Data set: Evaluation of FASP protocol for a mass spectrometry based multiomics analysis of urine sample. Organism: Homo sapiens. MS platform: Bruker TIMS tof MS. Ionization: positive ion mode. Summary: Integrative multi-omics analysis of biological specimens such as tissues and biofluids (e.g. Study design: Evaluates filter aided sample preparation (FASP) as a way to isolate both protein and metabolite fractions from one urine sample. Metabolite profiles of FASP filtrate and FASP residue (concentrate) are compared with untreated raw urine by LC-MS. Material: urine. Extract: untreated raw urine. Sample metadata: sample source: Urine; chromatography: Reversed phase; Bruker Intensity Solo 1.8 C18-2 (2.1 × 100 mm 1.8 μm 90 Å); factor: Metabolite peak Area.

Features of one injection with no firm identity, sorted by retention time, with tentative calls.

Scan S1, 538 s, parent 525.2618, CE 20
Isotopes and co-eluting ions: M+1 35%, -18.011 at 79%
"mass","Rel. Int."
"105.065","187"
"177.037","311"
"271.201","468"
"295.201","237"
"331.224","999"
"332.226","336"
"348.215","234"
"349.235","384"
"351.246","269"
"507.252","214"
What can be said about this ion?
Tentative composition C27H41O10+. This scan alone may not settle the call. Confidence 0.80.
Peaks: m/z 507.252 C27H39O9+ (loss of H2O); m/z 349.235 C21H33O4+; m/z 331.224 C21H31O3+; m/z 295.201 C21H27O+; m/z 271.201 C19H27O+; m/z 177.037 C6H9O6+

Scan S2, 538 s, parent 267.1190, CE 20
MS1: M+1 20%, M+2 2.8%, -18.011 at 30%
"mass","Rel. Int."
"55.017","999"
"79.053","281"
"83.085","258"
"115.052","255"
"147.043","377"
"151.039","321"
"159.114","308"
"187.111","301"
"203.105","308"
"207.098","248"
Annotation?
Composition C14H19O5+; not identified further. This scan alone may not settle the call. Confidence 0.91.
Peaks: m/z 203.105 C13H15O2+ (loss of CH2O2 + H2O); m/z 187.111 C13H15O+ (loss of CH4O4); m/z 151.039 C8H7O3+; m/z 147.043 C9H7O2+; m/z 83.085 C6H11+; m/z 79.053 C6H7+; m/z 55.017 C3H3O+

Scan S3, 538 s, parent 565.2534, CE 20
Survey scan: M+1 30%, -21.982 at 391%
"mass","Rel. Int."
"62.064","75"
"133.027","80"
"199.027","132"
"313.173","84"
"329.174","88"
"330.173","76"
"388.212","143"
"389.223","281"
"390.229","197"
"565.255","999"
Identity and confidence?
Tentative composition C27H42NaO11+. This scan alone may not settle the call. Confidence 0.80.
Peaks: m/z 565.255 precursor; m/z 389.223 C21H34NaO5+; m/z 313.173 C18H26NaO3+; m/z 133.027 C8H5O2+

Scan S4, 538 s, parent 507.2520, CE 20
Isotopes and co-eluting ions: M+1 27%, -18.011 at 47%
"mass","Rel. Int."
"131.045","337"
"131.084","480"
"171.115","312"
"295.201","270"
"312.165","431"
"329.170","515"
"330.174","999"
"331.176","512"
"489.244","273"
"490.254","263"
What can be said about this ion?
Tentative composition C27H39O9+. This scan alone may not settle the call.

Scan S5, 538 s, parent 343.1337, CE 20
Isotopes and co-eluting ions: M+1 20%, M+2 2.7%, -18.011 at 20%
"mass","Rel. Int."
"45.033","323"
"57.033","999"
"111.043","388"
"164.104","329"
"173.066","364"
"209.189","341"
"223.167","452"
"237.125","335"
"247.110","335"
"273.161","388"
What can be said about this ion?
Tentative composition C16H23O8+. This scan alone may not settle the call.

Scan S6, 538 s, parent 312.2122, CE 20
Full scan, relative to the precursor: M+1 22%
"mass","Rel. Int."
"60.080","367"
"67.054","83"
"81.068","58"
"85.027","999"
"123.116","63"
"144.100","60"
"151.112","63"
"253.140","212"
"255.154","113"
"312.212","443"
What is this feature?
A weak lead: CAR 10:2, C17H29NO4, [M+H]+. Confidence 0.58.
Peaks: m/z 312.212 precursor; m/z 253.140 C14H21O4+ (loss of C3H9N); m/z 151.112 C10H15O+; m/z 144.100 C7H14NO2+; m/z 123.116 C9H15+; m/z 85.027 C4H5O2+; m/z 81.068 C6H9+; m/z 67.054 C5H7+; m/z 60.080 C3H10N+

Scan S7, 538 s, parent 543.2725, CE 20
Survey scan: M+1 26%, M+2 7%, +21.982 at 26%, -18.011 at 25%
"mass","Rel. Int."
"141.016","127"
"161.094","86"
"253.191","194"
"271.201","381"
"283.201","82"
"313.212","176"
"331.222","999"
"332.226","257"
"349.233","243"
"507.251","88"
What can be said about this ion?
Ion C27H43O11+, likely [M+H]+ of C27H42O11; structure open. Likely class: Steroids and steroid derivatives. Confidence 0.89.
Structure candidates for C27H42O11 [M+H]+, most likely first: CC12CCC(OC3OC(C(=O)O)C(O)C(O)C3O)CC1CCC1C2C(=O)CC2(C)C1CCC2(O)C(O)CO (0.16); Cortolone-3-glucuronide, CC12CC(OC3OC(C(=O)O)C(O)C(O)C3O)CCC1CCC1C2C(=O)CC2(C)C1CCC2(O)C(O)CO (0.07); CC12CCC(O)CC1CCC1C2C(O)CC2(C)C1CCC2(O)C(=O)COC1OC(C(=O)O)C(O)C(O)C1O (0.04); other (0.73)
Peaks: m/z 507.251 C27H39O9+ (loss of 2 H2O); m/z 349.233 C21H33O4+; m/z 331.222 C21H31O3+; m/z 313.212 C21H29O2+; m/z 283.201 C20H27O+; m/z 271.201 C19H27O+; m/z 253.191 C19H25+; m/z 161.094 C11H13O+; m/z 141.016 C6H5O4+

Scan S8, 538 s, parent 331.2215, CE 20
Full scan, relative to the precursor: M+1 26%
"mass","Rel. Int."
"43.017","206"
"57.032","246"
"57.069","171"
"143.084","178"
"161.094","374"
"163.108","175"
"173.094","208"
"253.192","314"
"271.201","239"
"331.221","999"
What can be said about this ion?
Tentative composition C21H31O3+. This scan alone may not settle the call. Confidence 0.82.
Structure candidates for C21H30O3 [M+H]+, most likely first: Trestolone acetate, CC(=O)OC1CCC2C3C(C)CC4=CC(=O)CCC4C3CCC12C (0.13); other (0.87)
Peaks: m/z 331.221 precursor; m/z 271.201 C19H27O+ (loss of C2H4O2); m/z 253.192 C19H25+ (loss of C2H6O3); m/z 173.094 C12H13O+; m/z 161.094 C11H13O+; m/z 143.084 C11H11+; m/z 57.069 C4H9+; m/z 57.032 C3H5O+; m/z 43.017 C2H3O+

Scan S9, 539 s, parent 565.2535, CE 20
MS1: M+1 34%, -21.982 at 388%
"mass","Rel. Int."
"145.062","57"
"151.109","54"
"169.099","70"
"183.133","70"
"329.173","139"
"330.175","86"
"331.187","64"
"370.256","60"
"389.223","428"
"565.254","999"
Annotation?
Tentative composition C27H42NaO11+. This scan alone may not settle the call. Confidence 0.81.
Peaks: m/z 565.254 precursor; m/z 183.133 C9H20NaO2+

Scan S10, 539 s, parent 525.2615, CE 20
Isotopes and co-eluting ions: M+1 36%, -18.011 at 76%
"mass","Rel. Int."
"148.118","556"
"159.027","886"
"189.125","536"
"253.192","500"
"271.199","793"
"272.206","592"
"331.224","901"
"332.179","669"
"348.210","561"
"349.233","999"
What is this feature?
Tentative composition C27H41O10+. This scan alone may not settle the call. Confidence 0.78.
Structure candidates for C27H40O10 [M+H]+, most likely first: CC12CC(=O)C3C(CCC4CC(OC5OC(C(=O)O)C(O)C(O)C5O)CCC43C)C1CCC2C(=O)CO (0.05); CC12CC(=O)C3C(CCC4CC(O)CCC43C)C1CCC2C(=O)COC1OC(C(=O)O)C(O)C(O)C1O (0.05); other (0.90)
Peaks: m/z 349.233 C21H33O4+; m/z 331.224 C21H31O3+; m/z 253.192 C19H25+; m/z 189.125 C13H17O+; m/z 159.027 C6H7O5+

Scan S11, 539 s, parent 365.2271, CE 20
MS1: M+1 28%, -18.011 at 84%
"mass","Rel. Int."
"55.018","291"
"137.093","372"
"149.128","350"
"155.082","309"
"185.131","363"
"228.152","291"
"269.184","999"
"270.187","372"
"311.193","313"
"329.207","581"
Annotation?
Tentative composition C21H33O5+. This spectrum alone may not be enough to confirm it. Much of the strong signal is not assigned to this ion.

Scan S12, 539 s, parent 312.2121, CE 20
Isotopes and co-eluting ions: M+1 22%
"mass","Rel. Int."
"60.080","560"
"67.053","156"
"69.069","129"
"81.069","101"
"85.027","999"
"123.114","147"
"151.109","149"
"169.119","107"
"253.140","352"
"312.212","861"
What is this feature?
Probably CAR 10:2, C17H29NO4, as [M+H]+. Confidence 0.73.
Peaks: m/z 312.212 precursor; m/z 253.140 C14H21O4+ (loss of C3H9N); m/z 123.114 C9H15+; m/z 85.027 C4H5O2+; m/z 81.069 C6H9+; m/z 69.069 C5H9+; m/z 67.053 C5H7+; m/z 60.080 C3H10N+

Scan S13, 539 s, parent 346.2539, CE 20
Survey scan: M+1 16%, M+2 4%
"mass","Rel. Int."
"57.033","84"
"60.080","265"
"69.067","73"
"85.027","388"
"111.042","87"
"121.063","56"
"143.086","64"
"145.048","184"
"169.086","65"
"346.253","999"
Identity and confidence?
Tentative composition C18H36NO5+. This scan alone may not settle the call. Confidence 0.76.
Peaks: m/z 169.086 C9H13O3+; m/z 145.048 C6H9O4+; m/z 143.086 C11H11+; m/z 121.063 C8H9O+; m/z 111.042 C6H7O2+; m/z 85.027 C4H5O2+; m/z 60.080 C3H10N+; m/z 57.033 C3H5O+

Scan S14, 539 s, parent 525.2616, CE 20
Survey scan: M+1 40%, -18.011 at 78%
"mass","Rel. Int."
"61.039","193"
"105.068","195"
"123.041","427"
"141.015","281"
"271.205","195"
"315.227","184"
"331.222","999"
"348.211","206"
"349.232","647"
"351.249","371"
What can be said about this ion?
Mass differences fit C6H8O6 to 349.232. No confident formula. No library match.

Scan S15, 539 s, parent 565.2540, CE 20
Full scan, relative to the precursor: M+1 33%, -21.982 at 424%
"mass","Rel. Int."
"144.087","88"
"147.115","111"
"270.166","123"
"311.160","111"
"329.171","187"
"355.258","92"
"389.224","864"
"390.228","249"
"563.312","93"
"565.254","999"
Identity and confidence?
Tentative composition C27H42NaO11+. This scan alone may not settle the call. Confidence 0.83.
Peaks: m/z 565.254 precursor; m/z 389.224 C21H34NaO5+; m/z 311.160 C18H24NaO3+

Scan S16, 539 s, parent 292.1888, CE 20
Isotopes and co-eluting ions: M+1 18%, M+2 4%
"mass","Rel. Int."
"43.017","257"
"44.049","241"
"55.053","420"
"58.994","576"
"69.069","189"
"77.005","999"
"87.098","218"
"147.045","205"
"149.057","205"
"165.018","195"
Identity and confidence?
Small ions: 69.069 C5H9+, 55.053 C4H7+, 44.049 C2H6N+, 43.017 C2H3O+. No confident formula. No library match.

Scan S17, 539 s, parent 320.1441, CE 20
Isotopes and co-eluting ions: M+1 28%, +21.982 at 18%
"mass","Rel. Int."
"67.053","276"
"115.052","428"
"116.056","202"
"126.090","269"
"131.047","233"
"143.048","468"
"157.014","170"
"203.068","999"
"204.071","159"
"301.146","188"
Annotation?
Tentative composition C17H22NO5+. This scan alone may not settle the call. Confidence 0.85.
Peaks: m/z 203.068 C12H11O3+; m/z 143.048 C10H7O+; m/z 131.047 C9H7O+; m/z 126.090 C7H12NO+; m/z 115.052 C9H7+; m/z 67.053 C5H7+

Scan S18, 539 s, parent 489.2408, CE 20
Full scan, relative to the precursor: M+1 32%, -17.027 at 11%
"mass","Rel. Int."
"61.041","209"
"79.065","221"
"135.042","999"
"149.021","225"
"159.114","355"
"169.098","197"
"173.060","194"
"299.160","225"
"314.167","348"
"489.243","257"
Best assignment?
No confident formula. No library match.

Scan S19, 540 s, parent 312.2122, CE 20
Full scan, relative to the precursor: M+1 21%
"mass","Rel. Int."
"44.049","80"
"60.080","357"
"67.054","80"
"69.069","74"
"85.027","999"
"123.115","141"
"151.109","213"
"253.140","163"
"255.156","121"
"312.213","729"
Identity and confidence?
Probably CAR 10:2, C17H29NO4, as [M+H]+. Confidence 0.72.
Peaks: m/z 312.213 precursor; m/z 255.156 C14H23O4+ (loss of C3H7N); m/z 253.140 C14H21O4+ (loss of C3H9N); m/z 151.109 C10H15O+; m/z 123.115 C9H15+; m/z 85.027 C4H5O2+; m/z 69.069 C5H9+; m/z 67.054 C5H7+; m/z 60.080 C3H10N+; m/z 44.049 C2H6N+

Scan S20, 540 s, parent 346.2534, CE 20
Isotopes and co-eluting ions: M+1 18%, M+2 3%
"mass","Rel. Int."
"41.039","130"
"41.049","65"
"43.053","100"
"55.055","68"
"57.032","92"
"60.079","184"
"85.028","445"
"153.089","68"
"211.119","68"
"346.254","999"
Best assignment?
Tentative composition C18H36NO5+. This scan alone may not settle the call. Confidence 0.76.
Peaks: m/z 346.254 precursor; m/z 153.089 C9H13O2+; m/z 85.028 C4H5O2+; m/z 60.079 C3H10N+; m/z 57.032 C3H5O+; m/z 55.055 C4H7+; m/z 43.053 C3H7+; m/z 41.039 C3H5+

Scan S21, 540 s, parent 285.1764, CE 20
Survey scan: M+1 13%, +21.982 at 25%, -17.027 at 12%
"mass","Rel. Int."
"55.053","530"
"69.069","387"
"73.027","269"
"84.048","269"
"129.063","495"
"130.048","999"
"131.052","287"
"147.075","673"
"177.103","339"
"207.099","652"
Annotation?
Small ions: 73.027 C3H5O2+, 69.069 C5H9+, 55.053 C4H7+. No confident formula. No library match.

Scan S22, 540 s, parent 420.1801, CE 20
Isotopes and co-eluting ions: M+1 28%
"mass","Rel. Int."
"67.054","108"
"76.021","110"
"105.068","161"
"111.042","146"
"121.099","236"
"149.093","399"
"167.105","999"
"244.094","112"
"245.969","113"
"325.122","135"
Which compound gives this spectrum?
Tentative composition C18H30NO10+. This scan alone may not settle the call. Confidence 0.79.
Peaks: m/z 167.105 C10H15O2+; m/z 121.099 C9H13+; m/z 111.042 C6H7O2+; m/z 105.068 C8H9+; m/z 67.054 C5H7+

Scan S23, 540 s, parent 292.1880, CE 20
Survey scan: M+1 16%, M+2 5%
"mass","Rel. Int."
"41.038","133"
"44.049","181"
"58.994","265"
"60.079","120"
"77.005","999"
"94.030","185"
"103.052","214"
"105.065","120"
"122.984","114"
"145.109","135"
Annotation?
Small ions: 60.079 C3H10N+, 44.049 C2H6N+, 41.038 C3H5+. No confident formula. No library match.

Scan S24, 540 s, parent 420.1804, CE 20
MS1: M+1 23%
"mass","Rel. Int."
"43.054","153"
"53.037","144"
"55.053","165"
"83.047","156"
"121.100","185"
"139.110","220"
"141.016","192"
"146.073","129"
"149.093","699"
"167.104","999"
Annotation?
Tentative composition C18H30NO10+. This scan alone may not settle the call. Confidence 0.79.
Peaks: m/z 167.104 C10H15O2+; m/z 149.093 C10H13O+; m/z 141.016 C6H5O4+; m/z 139.110 C9H15O+; m/z 121.100 C9H13+; m/z 55.053 C4H7+; m/z 53.037 C4H5+; m/z 43.054 C3H7+

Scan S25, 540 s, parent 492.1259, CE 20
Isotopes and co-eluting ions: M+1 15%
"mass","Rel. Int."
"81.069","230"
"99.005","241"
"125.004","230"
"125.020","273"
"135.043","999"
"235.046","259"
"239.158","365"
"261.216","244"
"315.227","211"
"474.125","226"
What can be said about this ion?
No confident formula. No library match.

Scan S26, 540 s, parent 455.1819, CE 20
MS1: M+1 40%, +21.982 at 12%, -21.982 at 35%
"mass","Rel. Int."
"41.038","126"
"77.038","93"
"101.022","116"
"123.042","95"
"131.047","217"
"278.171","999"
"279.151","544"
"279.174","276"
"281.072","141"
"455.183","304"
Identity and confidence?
Mass differences fit C6H8O6 to 279.151. Small ions: 41.038 C3H5+. Tentative formulas, best first: C21H31N2O7S+ (93% of fragment height). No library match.

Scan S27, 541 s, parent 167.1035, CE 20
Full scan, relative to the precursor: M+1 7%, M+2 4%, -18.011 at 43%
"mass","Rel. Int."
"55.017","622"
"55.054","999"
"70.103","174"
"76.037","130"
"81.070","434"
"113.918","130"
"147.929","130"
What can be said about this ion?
Tentative composition C10H15O2+. This scan alone may not settle the call. Confidence 0.89.
Peaks: m/z 81.070 C6H9+ (loss of C4H6O2); m/z 55.054 C4H7+; m/z 55.017 C3H3O+

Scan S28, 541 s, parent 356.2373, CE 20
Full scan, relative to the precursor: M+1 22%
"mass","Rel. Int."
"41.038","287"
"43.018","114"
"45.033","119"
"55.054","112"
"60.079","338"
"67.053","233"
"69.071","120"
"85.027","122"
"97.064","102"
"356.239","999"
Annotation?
Ion C19H34NO5+, likely [M+H]+ of C19H33NO5; structure open. This scan alone may not settle the call. Confidence 0.78.
Peaks: m/z 356.239 precursor; m/z 97.064 C6H9O+; m/z 85.027 C4H5O2+; m/z 69.071 C5H9+; m/z 67.053 C5H7+; m/z 60.079 C3H10N+; m/z 55.054 C4H7+; m/z 45.033 C2H5O+; m/z 43.018 C2H3O+; m/z 41.038 C3H5+

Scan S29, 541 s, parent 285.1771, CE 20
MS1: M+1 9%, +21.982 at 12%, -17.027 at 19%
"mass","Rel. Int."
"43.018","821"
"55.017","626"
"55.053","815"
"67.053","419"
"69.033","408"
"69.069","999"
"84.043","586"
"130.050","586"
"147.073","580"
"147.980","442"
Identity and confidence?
Small ions: 69.069 C5H9+, 55.053 C4H7+, 55.017 C3H3O+, 43.018 C2H3O+. Tentative formulas, best first: C14H25N2O4+ (81% of fragment height). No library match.

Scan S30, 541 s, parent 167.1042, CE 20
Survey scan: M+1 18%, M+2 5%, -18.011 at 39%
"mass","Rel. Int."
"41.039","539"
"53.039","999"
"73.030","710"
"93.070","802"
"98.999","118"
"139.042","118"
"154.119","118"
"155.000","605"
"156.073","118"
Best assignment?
Composition C10H15O2+; not identified further. This scan alone may not settle the call. Confidence 0.90.
Peaks: m/z 93.070 C7H9+ (loss of C3H6O2); m/z 73.030 C3H5O2+ (loss of C7H10); m/z 53.039 C4H5+; m/z 41.039 C3H5+

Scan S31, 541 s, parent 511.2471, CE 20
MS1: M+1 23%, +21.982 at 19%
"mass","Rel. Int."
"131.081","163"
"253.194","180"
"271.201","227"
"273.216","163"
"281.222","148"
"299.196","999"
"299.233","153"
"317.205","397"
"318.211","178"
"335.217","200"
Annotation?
Tentative composition C26H39O10+. This scan alone may not settle the call. Confidence 0.80.
Peaks: m/z 335.217 C20H31O4+; m/z 299.233 C21H31O+; m/z 299.196 C20H27O2+; m/z 281.222 C21H29+; m/z 253.194 C19H25+

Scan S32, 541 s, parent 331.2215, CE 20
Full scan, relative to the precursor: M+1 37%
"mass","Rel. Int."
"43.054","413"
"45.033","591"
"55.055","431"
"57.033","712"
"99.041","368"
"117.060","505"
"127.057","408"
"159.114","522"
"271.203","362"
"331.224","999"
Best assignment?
Tentative composition C21H31O3+. This scan alone may not settle the call.

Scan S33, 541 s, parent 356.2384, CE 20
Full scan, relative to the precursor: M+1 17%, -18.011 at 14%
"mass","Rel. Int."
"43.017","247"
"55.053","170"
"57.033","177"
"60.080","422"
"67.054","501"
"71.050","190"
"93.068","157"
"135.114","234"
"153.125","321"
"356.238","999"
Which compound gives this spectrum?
Ion C19H34NO5+, likely [M+H]+ of C19H33NO5; structure open. This scan alone may not settle the call. Confidence 0.79.
Peaks: m/z 356.238 precursor; m/z 153.125 C10H17O+; m/z 93.068 C7H9+; m/z 71.050 C4H7O+; m/z 67.054 C5H7+; m/z 60.080 C3H10N+; m/z 57.033 C3H5O+; m/z 55.053 C4H7+; m/z 43.017 C2H3O+

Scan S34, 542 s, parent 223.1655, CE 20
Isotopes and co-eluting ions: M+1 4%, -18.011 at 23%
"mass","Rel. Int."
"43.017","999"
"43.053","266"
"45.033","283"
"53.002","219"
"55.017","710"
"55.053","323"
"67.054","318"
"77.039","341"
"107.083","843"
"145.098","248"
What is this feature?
Composition C14H23O2+; not identified further. This scan alone may not settle the call. Confidence 0.91.
Peaks: m/z 107.083 C8H11+; m/z 77.039 C6H5+; m/z 67.054 C5H7+; m/z 55.053 C4H7+; m/z 55.017 C3H3O+; m/z 53.002 C3HO+; m/z 45.033 C2H5O+; m/z 43.053 C3H7+; m/z 43.017 C2H3O+
